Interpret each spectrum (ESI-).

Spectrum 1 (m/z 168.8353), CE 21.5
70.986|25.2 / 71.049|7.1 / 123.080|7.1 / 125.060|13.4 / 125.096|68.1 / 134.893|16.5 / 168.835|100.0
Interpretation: Likely inorganic or metal-containing ion. A better scan would help confirm this. The spectrum may be mixed. Elutes at 0.8 min.

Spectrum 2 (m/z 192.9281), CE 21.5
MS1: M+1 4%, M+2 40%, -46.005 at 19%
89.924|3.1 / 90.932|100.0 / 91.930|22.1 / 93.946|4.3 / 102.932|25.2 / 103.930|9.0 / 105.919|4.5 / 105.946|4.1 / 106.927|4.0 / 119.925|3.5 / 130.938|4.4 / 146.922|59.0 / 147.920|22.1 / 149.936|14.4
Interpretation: Likely inorganic or metal-containing ion. Elutes at 0.8 min.

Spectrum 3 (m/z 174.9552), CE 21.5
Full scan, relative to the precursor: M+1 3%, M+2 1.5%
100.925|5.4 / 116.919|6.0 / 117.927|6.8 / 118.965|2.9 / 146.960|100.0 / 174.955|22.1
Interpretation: Likely inorganic or metal-containing ion. Elutes at 0.8 min.

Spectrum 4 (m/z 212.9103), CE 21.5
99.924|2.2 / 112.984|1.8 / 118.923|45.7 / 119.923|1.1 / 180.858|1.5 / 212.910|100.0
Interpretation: Likely inorganic or metal-containing ion. Elutes at 0.8 min.

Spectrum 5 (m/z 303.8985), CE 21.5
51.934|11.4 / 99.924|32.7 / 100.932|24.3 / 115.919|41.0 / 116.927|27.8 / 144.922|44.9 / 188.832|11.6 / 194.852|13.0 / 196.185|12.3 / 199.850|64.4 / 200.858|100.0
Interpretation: Likely inorganic or metal-containing ion. Elutes at 0.8 min.

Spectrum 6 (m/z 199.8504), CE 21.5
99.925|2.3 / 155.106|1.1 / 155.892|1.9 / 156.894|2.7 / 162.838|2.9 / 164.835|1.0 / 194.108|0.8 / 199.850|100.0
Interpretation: Likely inorganic or metal-containing ion. Elutes at 0.8 min.

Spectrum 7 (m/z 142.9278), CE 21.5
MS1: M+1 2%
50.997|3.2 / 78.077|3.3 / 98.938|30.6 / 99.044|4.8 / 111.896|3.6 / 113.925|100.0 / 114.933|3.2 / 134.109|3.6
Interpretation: Likely inorganic or metal-containing ion. Elutes at 0.8 min.

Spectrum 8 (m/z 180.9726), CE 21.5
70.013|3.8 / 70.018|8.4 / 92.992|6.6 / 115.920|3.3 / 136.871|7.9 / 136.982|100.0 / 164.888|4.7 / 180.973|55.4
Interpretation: Likely inorganic or metal-containing ion. Elutes at 0.8 min.

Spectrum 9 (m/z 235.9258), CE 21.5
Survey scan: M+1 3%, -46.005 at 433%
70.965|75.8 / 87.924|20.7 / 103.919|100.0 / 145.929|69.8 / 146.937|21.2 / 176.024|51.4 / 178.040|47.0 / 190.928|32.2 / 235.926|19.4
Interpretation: Likely inorganic or metal-containing ion. Elutes at 0.8 min.

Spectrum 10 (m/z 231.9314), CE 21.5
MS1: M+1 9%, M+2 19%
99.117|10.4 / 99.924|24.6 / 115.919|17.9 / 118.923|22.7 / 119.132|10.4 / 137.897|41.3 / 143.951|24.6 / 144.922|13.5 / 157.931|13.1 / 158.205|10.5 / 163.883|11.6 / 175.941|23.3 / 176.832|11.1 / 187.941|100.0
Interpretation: Likely inorganic or metal-containing ion. Elutes at 0.8 min.

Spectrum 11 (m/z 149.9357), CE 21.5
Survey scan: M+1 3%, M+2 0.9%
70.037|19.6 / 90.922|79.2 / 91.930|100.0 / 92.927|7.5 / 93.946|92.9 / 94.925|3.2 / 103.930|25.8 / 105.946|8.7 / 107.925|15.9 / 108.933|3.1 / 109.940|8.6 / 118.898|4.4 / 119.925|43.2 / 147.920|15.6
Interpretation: Likely inorganic or metal-containing ion. Elutes at 0.8 min.

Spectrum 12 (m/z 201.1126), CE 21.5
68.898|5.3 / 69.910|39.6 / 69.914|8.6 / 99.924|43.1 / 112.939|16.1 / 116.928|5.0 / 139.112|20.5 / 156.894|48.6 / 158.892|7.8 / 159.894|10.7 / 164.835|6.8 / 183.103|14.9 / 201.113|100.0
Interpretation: Best ion formula, uncertain: C10H17O4-. A better scan would help confirm this. The spectrum may be mixed. Elutes at 0.8 min.

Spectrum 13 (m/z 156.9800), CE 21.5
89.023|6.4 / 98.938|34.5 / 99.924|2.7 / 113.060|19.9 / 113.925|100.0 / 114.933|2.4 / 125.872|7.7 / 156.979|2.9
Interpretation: Likely inorganic or metal-containing ion. The spectrum may be mixed. Elutes at 0.8 min.

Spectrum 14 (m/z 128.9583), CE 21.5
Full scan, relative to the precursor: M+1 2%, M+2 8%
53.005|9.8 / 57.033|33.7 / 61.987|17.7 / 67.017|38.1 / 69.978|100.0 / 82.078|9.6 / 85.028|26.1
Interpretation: Likely inorganic or metal-containing ion. A better scan would help confirm this. Elutes at 0.8 min.

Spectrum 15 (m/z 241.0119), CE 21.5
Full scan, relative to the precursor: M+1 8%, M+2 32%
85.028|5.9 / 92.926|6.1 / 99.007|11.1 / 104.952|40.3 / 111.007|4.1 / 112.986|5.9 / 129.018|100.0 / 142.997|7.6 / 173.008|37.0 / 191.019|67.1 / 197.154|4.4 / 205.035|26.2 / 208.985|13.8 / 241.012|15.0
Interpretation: Mass differences fit CH4O to 208.985, HCl to 205.035. Formula: undetermined. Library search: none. Elutes at 0.8 min.

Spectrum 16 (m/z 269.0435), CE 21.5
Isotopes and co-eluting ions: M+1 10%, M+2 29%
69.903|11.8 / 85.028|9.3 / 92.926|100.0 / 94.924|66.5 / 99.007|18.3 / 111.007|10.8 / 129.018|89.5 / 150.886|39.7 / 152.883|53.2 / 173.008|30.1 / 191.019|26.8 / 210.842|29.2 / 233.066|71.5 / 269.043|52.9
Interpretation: Best ion formula, uncertain: C9H14ClO7-. Much of the strong signal is not assigned to this ion. Elutes at 0.8 min.

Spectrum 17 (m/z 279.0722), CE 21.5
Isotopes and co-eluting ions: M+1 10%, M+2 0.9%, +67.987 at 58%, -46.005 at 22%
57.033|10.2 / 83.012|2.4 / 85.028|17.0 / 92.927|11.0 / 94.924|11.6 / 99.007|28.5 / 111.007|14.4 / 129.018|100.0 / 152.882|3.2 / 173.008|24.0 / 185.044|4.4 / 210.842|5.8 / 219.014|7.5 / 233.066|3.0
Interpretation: Composition C10H15O9-; not identified further. Elutes at 0.8 min.

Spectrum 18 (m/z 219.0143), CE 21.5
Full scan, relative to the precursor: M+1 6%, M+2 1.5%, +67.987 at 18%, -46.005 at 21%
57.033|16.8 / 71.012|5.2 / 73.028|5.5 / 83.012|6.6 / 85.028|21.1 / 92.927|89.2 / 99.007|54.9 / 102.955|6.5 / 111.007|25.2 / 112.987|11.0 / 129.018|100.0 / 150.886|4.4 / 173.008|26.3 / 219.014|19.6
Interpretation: Best ion formula, uncertain: C7H7O8-. Another ion of the same compound would help confirm this. Elutes at 0.8 min.

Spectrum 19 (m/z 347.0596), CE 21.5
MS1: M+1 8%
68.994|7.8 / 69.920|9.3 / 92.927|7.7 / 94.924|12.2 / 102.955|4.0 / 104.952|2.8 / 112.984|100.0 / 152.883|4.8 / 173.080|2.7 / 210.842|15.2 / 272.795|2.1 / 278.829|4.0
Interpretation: Best ion formula, uncertain: C11H14F3O9-. Another ion of the same compound would help confirm this. Elutes at 0.8 min.

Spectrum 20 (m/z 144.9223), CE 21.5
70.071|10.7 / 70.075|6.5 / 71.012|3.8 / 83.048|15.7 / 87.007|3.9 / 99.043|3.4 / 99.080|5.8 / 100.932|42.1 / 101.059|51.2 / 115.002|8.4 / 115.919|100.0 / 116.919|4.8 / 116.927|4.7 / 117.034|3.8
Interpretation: Likely inorganic or metal-containing ion. Elutes at 0.9 min.

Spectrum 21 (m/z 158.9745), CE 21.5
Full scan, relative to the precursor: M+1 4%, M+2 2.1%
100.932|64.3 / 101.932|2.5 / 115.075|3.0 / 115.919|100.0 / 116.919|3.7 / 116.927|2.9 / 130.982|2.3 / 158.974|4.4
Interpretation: Likely inorganic or metal-containing ion. Elutes at 0.9 min.

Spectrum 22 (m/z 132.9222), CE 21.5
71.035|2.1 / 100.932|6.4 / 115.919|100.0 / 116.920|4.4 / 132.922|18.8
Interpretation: Likely inorganic or metal-containing ion. A better scan would help confirm this. Elutes at 0.9 min.

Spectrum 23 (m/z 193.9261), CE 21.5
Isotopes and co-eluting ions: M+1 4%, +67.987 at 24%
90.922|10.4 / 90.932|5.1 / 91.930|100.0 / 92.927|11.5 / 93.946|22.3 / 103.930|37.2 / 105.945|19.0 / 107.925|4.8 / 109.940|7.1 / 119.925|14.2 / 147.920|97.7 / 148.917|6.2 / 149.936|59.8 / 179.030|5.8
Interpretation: Likely inorganic or metal-containing ion. Elutes at 1.0 min.

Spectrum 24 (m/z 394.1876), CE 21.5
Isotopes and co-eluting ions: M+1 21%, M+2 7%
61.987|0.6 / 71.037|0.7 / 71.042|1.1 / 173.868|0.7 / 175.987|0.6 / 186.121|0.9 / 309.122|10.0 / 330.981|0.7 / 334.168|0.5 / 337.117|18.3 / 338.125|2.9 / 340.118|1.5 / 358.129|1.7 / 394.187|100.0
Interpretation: Mass differences fit C4H8 to 338.125. Ranked ion formulas (unconfirmed): C20H28NO7- (score 0.81, explains 50%). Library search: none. Elutes at 1.0 min.

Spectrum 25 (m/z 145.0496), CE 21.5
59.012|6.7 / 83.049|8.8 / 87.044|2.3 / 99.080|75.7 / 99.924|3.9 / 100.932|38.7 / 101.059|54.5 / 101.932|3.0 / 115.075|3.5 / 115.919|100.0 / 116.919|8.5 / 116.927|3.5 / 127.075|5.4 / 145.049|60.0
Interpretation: Likely inorganic or metal-containing ion. A better scan would help confirm this. The spectrum may be mixed. Elutes at 1.0 min.

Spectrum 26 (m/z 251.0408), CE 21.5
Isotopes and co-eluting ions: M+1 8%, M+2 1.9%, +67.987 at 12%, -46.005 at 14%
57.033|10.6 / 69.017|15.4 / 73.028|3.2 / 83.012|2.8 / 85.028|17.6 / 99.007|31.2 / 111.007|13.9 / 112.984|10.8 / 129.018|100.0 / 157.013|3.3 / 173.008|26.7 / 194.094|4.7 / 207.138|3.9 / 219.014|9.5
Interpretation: Composition C8H11O9-; not identified further. Elutes at 1.0 min.

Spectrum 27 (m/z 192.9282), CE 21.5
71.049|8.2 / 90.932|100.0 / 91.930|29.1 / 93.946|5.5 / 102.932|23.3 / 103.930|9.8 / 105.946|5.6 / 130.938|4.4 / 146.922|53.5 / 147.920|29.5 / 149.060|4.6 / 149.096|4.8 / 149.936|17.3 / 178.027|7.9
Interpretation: Likely inorganic or metal-containing ion. The spectrum may be mixed. Elutes at 1.0 min.

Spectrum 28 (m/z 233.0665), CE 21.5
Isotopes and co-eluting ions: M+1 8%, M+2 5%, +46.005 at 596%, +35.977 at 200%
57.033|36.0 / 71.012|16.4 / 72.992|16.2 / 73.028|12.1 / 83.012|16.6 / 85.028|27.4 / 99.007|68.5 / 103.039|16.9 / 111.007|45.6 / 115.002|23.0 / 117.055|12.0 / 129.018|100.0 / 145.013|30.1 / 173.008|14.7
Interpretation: C9H13O7-; most likely C9H14O7 as [M-H]-. No structure assigned. Elutes at 1.0 min.

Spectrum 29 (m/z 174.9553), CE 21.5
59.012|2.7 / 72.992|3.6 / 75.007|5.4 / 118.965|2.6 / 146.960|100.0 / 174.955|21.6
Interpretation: Likely inorganic or metal-containing ion. Elutes at 1.1 min.

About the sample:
Organism: Solanum lycopersicum
MS platform: Thermo Q Exactive Plus Orbitrap
Sample metadata: material: roots; treatment: control (no waterlogging); method: C30 reversed phase, negative mode; extract: isopropanol/chloroform/methanol lipid extraction; strain: Moneymaker
Project: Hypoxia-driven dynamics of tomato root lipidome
